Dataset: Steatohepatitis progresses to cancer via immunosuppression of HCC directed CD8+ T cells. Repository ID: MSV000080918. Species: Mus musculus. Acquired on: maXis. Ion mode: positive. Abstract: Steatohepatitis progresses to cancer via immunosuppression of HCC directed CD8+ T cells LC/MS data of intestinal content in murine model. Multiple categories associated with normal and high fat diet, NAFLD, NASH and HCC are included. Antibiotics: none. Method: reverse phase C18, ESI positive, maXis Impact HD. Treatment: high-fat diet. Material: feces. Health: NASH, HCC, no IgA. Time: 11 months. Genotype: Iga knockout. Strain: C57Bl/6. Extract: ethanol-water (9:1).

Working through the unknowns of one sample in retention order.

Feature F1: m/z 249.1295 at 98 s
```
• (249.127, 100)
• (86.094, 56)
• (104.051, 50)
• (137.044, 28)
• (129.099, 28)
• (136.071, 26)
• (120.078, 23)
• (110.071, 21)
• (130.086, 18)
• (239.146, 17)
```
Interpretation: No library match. No formula scored well.

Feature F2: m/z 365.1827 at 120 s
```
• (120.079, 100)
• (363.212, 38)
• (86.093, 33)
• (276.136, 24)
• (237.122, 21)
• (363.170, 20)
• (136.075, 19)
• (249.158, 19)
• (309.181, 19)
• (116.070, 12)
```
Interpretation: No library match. No formula scored well. Small ions: 136.075 C8H10NO+, 116.070 C5H10NO2+. Commonly read as 136.075 (tyrosine immonium), though other structures fit.

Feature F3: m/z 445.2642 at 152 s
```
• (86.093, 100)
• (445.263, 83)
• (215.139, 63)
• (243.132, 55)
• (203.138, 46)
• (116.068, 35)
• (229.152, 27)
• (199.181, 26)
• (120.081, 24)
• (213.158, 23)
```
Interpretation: Tentative composition C20H37N4O7+. A better scan would help confirm this.

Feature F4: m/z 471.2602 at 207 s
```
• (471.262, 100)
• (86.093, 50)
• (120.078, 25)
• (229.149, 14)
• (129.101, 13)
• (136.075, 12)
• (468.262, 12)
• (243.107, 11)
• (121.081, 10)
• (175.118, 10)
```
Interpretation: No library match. No formula scored well. Small ions: 136.075 C8H10NO+, 129.101 C6H13N2O+. Commonly read as 136.075 (tyrosine immonium), though other structures fit.

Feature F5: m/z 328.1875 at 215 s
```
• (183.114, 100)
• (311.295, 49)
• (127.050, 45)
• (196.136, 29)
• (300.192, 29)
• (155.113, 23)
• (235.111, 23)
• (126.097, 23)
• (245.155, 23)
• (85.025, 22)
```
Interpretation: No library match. No formula scored well.

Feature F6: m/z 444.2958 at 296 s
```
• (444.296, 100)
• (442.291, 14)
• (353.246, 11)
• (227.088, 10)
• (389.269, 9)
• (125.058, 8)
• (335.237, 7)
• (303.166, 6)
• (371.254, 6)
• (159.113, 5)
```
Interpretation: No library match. No formula scored well.

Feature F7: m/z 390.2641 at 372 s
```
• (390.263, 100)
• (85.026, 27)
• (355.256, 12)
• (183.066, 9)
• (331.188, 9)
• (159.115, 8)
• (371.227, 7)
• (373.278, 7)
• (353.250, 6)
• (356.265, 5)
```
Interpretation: Tentative composition C23H36NO4+.

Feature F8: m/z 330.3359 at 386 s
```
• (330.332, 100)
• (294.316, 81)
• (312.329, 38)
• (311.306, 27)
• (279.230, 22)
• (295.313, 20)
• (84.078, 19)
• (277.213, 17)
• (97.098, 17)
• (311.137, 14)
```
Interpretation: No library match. No formula scored well.

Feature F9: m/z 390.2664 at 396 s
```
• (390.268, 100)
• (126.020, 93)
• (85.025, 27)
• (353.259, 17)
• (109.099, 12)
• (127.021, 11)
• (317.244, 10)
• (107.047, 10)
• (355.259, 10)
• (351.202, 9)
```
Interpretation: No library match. No formula scored well.

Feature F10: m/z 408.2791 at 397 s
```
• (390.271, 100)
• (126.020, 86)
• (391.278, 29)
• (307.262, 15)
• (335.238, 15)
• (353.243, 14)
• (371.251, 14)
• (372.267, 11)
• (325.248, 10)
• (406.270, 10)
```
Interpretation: Tentative composition C20H42NO5S+. A better scan would help confirm this.

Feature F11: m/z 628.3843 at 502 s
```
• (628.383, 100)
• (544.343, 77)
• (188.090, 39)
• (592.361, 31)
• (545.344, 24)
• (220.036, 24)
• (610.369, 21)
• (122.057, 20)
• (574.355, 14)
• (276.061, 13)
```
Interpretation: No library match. No formula scored well. Neutral losses: H2O to 610.369, 2 H2O to 592.361.

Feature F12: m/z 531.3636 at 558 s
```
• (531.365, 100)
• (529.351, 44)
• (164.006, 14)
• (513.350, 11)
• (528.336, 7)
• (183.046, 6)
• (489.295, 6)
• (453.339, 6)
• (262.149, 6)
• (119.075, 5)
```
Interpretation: Tentative composition C30H52NaO6+. A better scan would help confirm this.

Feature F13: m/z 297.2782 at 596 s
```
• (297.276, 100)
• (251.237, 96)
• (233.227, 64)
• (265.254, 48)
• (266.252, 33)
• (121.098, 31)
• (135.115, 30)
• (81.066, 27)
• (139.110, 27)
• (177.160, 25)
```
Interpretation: Ion formula C19H37O2+; adduct and structure open.

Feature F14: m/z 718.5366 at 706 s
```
• (184.072, 100) (C5H15NO4P+)
• (577.522, 74)
• (718.536, 21) (precursor)
• (578.526, 21)
• (185.075, 7)
• (716.517, 7)
• (579.529, 6)
• (551.323, 5)
• (577.468, 5)
• (715.528, 5)
```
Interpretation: Ion formula C39H77NO8P+; adduct and structure open. Class: Glycerophospholipids. A better scan would help confirm this.

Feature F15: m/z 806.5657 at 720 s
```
• (184.073, 100) (C5H15NO4P+)
• (806.563, 41) (precursor)
• (803.226, 11)
• (747.498, 8)
• (125.001, 8)
• (802.886, 8)
• (146.982, 7)
• (185.077, 6)
• (803.553, 6)
• (748.500, 6)
```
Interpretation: Likely formula C46H80NO8P ([M+H]+, ion C46H81NO8P+). Class: Glycerophospholipids. A better scan would help confirm this.

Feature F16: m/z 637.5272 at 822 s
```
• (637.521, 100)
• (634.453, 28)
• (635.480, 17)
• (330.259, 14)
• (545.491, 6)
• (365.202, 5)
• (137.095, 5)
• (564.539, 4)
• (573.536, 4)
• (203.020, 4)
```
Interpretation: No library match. No formula scored well. Small ions: 137.095 C9H13O+.

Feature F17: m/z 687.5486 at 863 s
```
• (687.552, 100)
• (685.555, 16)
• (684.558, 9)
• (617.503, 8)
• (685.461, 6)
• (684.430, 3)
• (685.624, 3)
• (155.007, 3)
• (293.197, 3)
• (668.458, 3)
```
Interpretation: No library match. No formula scored well.

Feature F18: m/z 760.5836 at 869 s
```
• (184.072, 100) (C5H15NO4P+)
• (760.584, 34) (precursor)
• (185.075, 7)
• (757.549, 6)
• (758.569, 3)
```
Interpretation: Likely formula C42H82NO8P ([M+H]+, ion C42H83NO8P+). Class: Glycerophospholipids. A better scan would help confirm this.

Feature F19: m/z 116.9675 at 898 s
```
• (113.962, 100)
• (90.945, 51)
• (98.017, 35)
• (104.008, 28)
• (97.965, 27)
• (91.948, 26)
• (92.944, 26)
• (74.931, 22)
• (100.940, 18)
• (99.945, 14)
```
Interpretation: Likely inorganic or metal-containing ion.
